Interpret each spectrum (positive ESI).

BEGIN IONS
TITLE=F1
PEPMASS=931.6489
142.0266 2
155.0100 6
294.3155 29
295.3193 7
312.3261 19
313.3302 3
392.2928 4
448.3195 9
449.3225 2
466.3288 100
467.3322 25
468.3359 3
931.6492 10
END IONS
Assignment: Tentative composition C46H97N2O12P2+. Estimated probability 0.80. Observed at 14.5 min.
Peak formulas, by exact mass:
  155.0100 C3H8O5P+
  294.3155 C20H40N+
  312.3261 C20H42NO+
  466.3288 C23H49NO6P+
  931.6492 C46H97N2O12P2+ precursor

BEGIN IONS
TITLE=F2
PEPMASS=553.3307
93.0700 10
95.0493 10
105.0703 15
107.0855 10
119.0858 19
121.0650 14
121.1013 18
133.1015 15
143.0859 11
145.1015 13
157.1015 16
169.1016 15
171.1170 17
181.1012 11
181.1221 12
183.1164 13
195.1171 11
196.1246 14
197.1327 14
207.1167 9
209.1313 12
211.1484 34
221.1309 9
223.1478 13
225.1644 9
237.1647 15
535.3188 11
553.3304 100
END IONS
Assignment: Mass differences fit H2O to 535.3188. Ranked ion formulas (unconfirmed): C37H45O4+ 0.73. Assuming C37H45O4+: assigned ions: 535.3188 C37H43O3+, 237.1647 C18H21+, 225.1644 C17H21+, 223.1478 C17H19+, 211.1484 C16H19+, 207.1167 C16H15+, 197.1327 C15H17+, 195.1171 C15H15+, 183.1164 C14H15+, 181.1221 C11H17O2+, 181.1012 C14H13+, 171.1170 C13H15+, 169.1016 C13H13+, 157.1015 C12H13+, 145.1015 C11H13+, 143.0859 C11H11+, 133.1015 C10H13+, 121.1013 C9H13+, 121.0650 C8H9O+, 119.0858 C9H11+, 107.0855 C8H11+, 105.0703 C8H9+, 95.0493 C6H7O+, 93.0700 C7H9+. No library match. Observed at 15.3 min.

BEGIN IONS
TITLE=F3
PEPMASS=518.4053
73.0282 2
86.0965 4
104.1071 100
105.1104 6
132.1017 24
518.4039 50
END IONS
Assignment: [M+H]+ of C28H55NO7; a weak lead is LDGCC 18:0, CCCCCCCCCCCCCCCCCC(=O)OCC(O)COC(OCC[N+](C)(C)C)C(=O)[O-] or something close to it. Estimated probability 0.63. Observed at 15.5 min.
Chance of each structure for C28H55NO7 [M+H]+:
  LDGCC 18:0, CCCCCCCCCCCCCCCCCC(=O)OCC(O)COC(OCC[N+](C)(C)C)C(=O)[O-] 0.63
  something else 0.37
Peak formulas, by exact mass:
  86.0965 C5H12N+
  104.1071 C5H14NO+
  132.1017 C6H14NO2+
  518.4039 C28H56NO7+ precursor

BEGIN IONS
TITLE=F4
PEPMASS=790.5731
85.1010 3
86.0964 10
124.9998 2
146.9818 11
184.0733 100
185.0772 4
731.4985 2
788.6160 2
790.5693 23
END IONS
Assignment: Tentative composition C44H82NNaO7P+. Estimated probability 0.74. Observed at 15.7 min.
Peak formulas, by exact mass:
  86.0964 C5H12N+
  146.9818 C2H5NaO4P+
  790.5693 C44H82NNaO7P+ precursor

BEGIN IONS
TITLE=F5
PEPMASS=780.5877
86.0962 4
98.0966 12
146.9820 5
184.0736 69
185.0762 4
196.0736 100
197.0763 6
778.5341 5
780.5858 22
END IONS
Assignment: Tentative composition C45H83NO7P+. Observed at 15.8 min.
Peak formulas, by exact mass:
  98.0966 C6H12N+
  196.0736 C6H15NO4P+
  780.5858 C45H83NO7P+ precursor

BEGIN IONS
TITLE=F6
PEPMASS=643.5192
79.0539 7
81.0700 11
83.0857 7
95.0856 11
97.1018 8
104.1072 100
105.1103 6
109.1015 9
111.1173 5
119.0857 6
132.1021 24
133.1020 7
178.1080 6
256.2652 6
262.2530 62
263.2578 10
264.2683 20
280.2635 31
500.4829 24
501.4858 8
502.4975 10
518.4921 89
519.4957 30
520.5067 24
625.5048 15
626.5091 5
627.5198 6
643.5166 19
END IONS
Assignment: [M+H]+ of C36H71N2O5P; a weak lead is CCCCCCCCCC=CCCC=CC(O)C(COP(=O)(O)CCN)NC(=O)CCCCCCCCCCCCCCC or something close to it. Estimated probability 0.65. Observed at 15.8 min.
Chance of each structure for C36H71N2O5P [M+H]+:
  CCCCCCCCCC=CCCC=CC(O)C(COP(=O)(O)CCN)NC(=O)CCCCCCCCCCCCCCC 0.65
  something else 0.35
Peak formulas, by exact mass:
  79.0539 C6H7+
  81.0700 C6H9+
  83.0857 C6H11+
  95.0856 C7H11+
  97.1018 C7H13+
  104.1072 C5H14NO+
  109.1015 C8H13+
  111.1173 C8H15+
  119.0857 C9H11+
  132.1021 C6H14NO2+
  133.1020 C10H13+
  256.2652 C16H34NO+
  262.2530 C18H32N+
  264.2683 C18H34N+
  280.2635 C18H34NO+
  500.4829 C34H62NO+ loss of C2H10NO4P
  502.4975 C34H64NO+ loss of C2H8NO4P
  518.4921 C34H64NO2+ loss of C2H8NO3P
  520.5067 C34H66NO2+ loss of C2H6NO3P
  625.5048 C36H70N2O4P+ loss of H2O
  643.5166 C36H72N2O5P+ precursor

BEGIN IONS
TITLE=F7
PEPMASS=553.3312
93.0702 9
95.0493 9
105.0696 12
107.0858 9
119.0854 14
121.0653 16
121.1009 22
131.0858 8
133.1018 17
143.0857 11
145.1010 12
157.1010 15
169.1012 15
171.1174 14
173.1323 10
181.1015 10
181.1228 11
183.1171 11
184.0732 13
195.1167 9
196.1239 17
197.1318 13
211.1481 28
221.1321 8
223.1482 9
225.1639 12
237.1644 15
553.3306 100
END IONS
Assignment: Fragments with one fitting formula: 173.1323 C13H17+, 171.1174 C13H15+, 169.1012 C13H13+, 157.1010 C12H13+, 145.1010 C11H13+, 143.0857 C11H11+, 133.1018 C10H13+, 131.0858 C10H11+, 121.1009 C9H13+, 121.0653 C8H9O+, 119.0854 C9H11+, 107.0858 C8H11+, 105.0696 C8H9+, 95.0493 C6H7O+, 93.0702 C7H9+. No formula scored well. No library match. Observed at 16.0 min.

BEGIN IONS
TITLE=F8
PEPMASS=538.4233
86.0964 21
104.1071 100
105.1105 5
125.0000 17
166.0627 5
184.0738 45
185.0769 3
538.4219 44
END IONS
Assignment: Ion C28H61NO6P+, likely [M+H]+ of C28H60NO6P; structure open. Estimated probability 0.87. Observed at 16.2 min.
Peak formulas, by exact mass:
  86.0964 C5H12N+
  104.1071 C5H14NO+
  125.0000 C2H6O4P+
  166.0627 C5H13NO3P+
  538.4219 C28H61NO6P+ precursor

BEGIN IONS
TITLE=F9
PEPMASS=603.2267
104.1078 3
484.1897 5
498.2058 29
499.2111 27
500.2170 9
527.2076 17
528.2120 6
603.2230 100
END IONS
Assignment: Tentative composition C35H31N4O6+. Estimated probability 0.57. Observed at 16.2 min.
Chance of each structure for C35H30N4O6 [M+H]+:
  C=CC1=C(C)C2=NC1=CC1=C(C)C3=C(O)C(O)(C(=O)OC)C(=C4N=C(C=c5[nH]c(c(C=C)c5C)=C2)C(C)=C4C=CC(=O)O)C3=N1 0.46
  something else 0.54
Peak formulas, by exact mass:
  104.1078 C5H14NO+
  498.2058 C34H28NO3+ loss of CH3N3O3
  527.2076 C33H27N4O3+ loss of C2H4O3
  603.2230 C35H31N4O6+ precursor

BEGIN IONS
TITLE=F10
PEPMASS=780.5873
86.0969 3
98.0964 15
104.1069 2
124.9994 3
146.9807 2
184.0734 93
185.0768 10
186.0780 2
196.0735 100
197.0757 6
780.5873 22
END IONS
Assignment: Tentative composition C45H83NO7P+. Observed at 16.5 min.
Peak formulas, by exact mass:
  98.0964 C6H12N+
  196.0735 C6H15NO4P+
  780.5873 C45H83NO7P+ precursor

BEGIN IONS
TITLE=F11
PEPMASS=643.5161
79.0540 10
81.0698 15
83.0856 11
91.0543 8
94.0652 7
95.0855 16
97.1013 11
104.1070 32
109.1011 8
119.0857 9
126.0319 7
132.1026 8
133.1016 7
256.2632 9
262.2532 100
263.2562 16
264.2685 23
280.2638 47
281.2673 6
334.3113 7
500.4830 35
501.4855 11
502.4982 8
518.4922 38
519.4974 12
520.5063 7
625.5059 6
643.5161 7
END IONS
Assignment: [M+H]+ of C36H71N2O5P; a weak lead is CCCCCCCCCC=CCCC=CC(O)C(COP(=O)(O)CCN)NC(=O)CCCCCCCCCCCCCCC or something close to it. Estimated probability 0.65. Observed at 16.5 min.
Chance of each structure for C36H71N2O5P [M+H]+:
  CCCCCCCCCC=CCCC=CC(O)C(COP(=O)(O)CCN)NC(=O)CCCCCCCCCCCCCCC 0.65
  something else 0.35
Peak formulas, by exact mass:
  79.0540 C6H7+
  81.0698 C6H9+
  83.0856 C6H11+
  91.0543 C7H7+
  94.0652 C6H8N+
  95.0855 C7H11+
  97.1013 C7H13+
  104.1070 C5H14NO+
  109.1011 C8H13+
  119.0857 C9H11+
  126.0319 C2H9NO3P+
  132.1026 C6H14NO2+
  133.1016 C10H13+
  256.2632 C16H34NO+
  262.2532 C18H32N+
  264.2685 C18H34N+
  280.2638 C18H34NO+
  334.3113 C22H40NO+
  500.4830 C34H62NO+ loss of C2H10NO4P
  502.4982 C34H64NO+ loss of C2H8NO4P
  518.4922 C34H64NO2+ loss of C2H8NO3P
  520.5063 C34H66NO2+ loss of C2H6NO3P
  625.5059 C36H70N2O4P+ loss of H2O
  643.5161 C36H72N2O5P+ precursor

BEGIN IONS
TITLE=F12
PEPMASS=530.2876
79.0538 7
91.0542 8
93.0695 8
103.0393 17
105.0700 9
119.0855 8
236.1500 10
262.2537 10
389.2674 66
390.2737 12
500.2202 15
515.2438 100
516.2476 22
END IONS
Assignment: Mass differences fit C2H8NO4P to 389.2674. Fragments with one fitting formula: 119.0855 C9H11+, 105.0700 C8H9+, 103.0393 C4H7O3+, 93.0695 C7H9+, 91.0542 C7H7+, 79.0538 C6H7+. No formula scored well. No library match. Observed at 16.7 min.

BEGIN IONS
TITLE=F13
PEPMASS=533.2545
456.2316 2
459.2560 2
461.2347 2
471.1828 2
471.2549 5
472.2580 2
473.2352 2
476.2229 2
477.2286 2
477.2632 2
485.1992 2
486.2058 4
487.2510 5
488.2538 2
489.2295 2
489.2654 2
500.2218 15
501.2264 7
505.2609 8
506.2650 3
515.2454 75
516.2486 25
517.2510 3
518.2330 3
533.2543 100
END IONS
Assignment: Ion C33H33N4O3+, likely [M+H]+ of C33H32N4O3; structure open. Class: Tetrapyrroles and derivatives. Estimated probability 0.77. Observed at 16.7 min.
Peak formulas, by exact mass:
  471.2549 C32H31N4+ loss of CH2O3
  487.2510 C32H31N4O+ loss of CH2O2
  500.2218 C32H28N4O2+•
  505.2609 C32H33N4O2+ loss of CO
  515.2454 C33H31N4O2+ loss of H2O
  533.2543 C33H33N4O3+ precursor

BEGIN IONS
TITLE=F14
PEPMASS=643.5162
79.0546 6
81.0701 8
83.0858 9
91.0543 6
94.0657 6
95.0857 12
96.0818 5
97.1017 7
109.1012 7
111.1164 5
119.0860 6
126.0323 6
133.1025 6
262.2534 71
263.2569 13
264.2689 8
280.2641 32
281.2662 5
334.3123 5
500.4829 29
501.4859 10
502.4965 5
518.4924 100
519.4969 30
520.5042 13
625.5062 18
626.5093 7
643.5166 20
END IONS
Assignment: [M+H]+ of C36H71N2O5P; a weak lead is CCCCCCCCCC=CCCC=CC(O)C(COP(=O)(O)CCN)NC(=O)CCCCCCCCCCCCCCC or something close to it. Estimated probability 0.65. Observed at 17.0 min.
Chance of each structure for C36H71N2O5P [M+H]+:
  CCCCCCCCCC=CCCC=CC(O)C(COP(=O)(O)CCN)NC(=O)CCCCCCCCCCCCCCC 0.65
  something else 0.35
Peak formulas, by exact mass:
  79.0546 C6H7+
  81.0701 C6H9+
  83.0858 C6H11+
  91.0543 C7H7+
  94.0657 C6H8N+
  95.0857 C7H11+
  96.0818 C6H10N+
  97.1017 C7H13+
  109.1012 C8H13+
  111.1164 C8H15+
  119.0860 C9H11+
  126.0323 C2H9NO3P+
  262.2534 C18H32N+
  264.2689 C18H34N+
  280.2641 C18H34NO+
  334.3123 C22H40NO+
  500.4829 C34H62NO+ loss of C2H10NO4P
  502.4965 C34H64NO+ loss of C2H8NO4P
  518.4924 C34H64NO2+ loss of C2H8NO3P
  625.5062 C36H70N2O4P+ loss of H2O
  643.5166 C36H72N2O5P+ precursor

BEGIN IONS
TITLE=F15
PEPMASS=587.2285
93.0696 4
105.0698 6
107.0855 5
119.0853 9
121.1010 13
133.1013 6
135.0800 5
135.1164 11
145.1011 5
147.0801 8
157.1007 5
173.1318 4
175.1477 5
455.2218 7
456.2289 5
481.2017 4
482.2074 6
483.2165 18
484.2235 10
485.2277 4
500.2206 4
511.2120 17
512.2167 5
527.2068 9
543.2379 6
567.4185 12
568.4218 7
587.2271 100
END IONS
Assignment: Tentative composition C35H31N4O5+. This scan alone may not settle the call. Estimated probability 0.58. Observed at 17.0 min.
Chance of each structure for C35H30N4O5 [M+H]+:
  C=CC1=C(C)c2cc3[nH]c(c(C=CC(=O)O)c3C)c3c4nc(cc5[nH]c(cc1n2)c(C)c5C=C)C(C)=C4C(=O)C3C(=O)OC 0.23
  something else 0.77
Peak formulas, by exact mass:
  93.0696 C7H9+
  105.0698 C8H9+
  107.0855 C8H11+
  119.0853 C9H11+
  121.1010 C9H13+
  133.1013 C10H13+
  135.0800 C9H11O+
  135.1164 C10H15+
  145.1011 C11H13+
  147.0801 C10H11O+
  157.1007 C12H13+
  173.1318 C13H17+
  175.1477 C13H19+
  456.2289 C31H28N4+•
  482.2074 C29H28N3O4+ loss of C6H3NO
  511.2120 C33H27N4O2+ loss of C2H4O3
  527.2068 C33H27N4O3+ loss of C2H4O2
  543.2379 C34H31N4O3+ loss of CO2
  587.2271 C35H31N4O5+ precursor

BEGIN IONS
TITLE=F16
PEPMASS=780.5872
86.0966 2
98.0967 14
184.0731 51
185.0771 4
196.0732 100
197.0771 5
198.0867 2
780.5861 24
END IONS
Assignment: Tentative composition C45H83NO7P+. Estimated probability 0.89. Observed at 17.1 min.
Peak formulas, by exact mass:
  98.0967 C6H12N+
  196.0732 C6H15NO4P+
  780.5861 C45H83NO7P+ precursor

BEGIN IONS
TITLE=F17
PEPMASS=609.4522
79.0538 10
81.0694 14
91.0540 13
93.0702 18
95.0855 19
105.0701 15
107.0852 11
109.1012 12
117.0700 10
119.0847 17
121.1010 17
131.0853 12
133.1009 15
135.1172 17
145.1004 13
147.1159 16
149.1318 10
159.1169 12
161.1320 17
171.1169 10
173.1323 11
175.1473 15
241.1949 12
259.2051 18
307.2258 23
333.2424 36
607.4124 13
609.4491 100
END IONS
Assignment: Tentative composition C39H61O5+. Observed at 17.2 min.
Peak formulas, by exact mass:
  79.0538 C6H7+
  81.0694 C6H9+
  91.0540 C7H7+
  93.0702 C7H9+
  95.0855 C7H11+
  105.0701 C8H9+
  107.0852 C8H11+
  109.1012 C8H13+
  117.0700 C9H9+
  119.0847 C9H11+
  121.1010 C9H13+
  131.0853 C10H11+
  133.1009 C10H13+
  135.1172 C10H15+
  145.1004 C11H13+
  149.1318 C11H17+
  159.1169 C12H15+
  161.1320 C12H17+
  171.1169 C13H15+
  173.1323 C13H17+
  175.1473 C13H19+
  241.1949 C18H25+
  259.2051 C18H27O+
  307.2258 C19H31O3+
  333.2424 C21H33O3+
  609.4491 C39H61O5+ precursor

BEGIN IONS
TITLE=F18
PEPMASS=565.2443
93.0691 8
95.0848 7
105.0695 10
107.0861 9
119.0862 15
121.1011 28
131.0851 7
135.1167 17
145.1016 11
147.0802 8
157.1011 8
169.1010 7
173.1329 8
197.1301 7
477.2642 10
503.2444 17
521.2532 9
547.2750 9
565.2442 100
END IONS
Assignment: Mass differences fit CO2 to 521.2532. Fragments with one fitting formula: 173.1329 C13H17+, 169.1010 C13H13+, 157.1011 C12H13+, 145.1016 C11H13+, 135.1167 C10H15+, 131.0851 C10H11+, 121.1011 C9H13+, 119.0862 C9H11+, 107.0861 C8H11+, 105.0695 C8H9+, 95.0848 C7H11+, 93.0691 C7H9+. Ranked ion formulas (unconfirmed): C32H37O9+ 0.44; C20H41N2O16+ 0.10. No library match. Observed at 17.3 min.

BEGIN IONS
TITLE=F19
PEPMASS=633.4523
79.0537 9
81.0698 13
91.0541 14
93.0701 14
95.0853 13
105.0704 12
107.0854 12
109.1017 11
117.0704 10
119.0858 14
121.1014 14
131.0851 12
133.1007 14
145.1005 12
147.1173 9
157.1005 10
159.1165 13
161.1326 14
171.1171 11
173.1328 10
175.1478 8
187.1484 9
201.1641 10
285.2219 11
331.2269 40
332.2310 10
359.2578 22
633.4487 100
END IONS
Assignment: Tentative composition C41H61O5+. Observed at 17.4 min.
Peak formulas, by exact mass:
  79.0537 C6H7+
  81.0698 C6H9+
  91.0541 C7H7+
  93.0701 C7H9+
  95.0853 C7H11+
  105.0704 C8H9+
  107.0854 C8H11+
  109.1017 C8H13+
  117.0704 C9H9+
  119.0858 C9H11+
  121.1014 C9H13+
  131.0851 C10H11+
  133.1007 C10H13+
  145.1005 C11H13+
  147.1173 C11H15+
  157.1005 C12H13+
  159.1165 C12H15+
  161.1326 C12H17+
  171.1171 C13H15+
  173.1328 C13H17+
  175.1478 C13H19+
  187.1484 C14H19+
  201.1641 C15H21+
  285.2219 C20H29O+
  331.2269 C21H31O3+
  359.2578 C23H35O3+
  633.4487 C41H61O5+ precursor

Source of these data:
Source: Orbicella faveolata
Acquired on: impact II
Preparation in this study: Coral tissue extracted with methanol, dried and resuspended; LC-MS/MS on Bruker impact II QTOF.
This injection: setting: ECA; time: Winter; material: coral tissue extract; health: healthy (SCTLD absent); treatment: amoxicillin
Title: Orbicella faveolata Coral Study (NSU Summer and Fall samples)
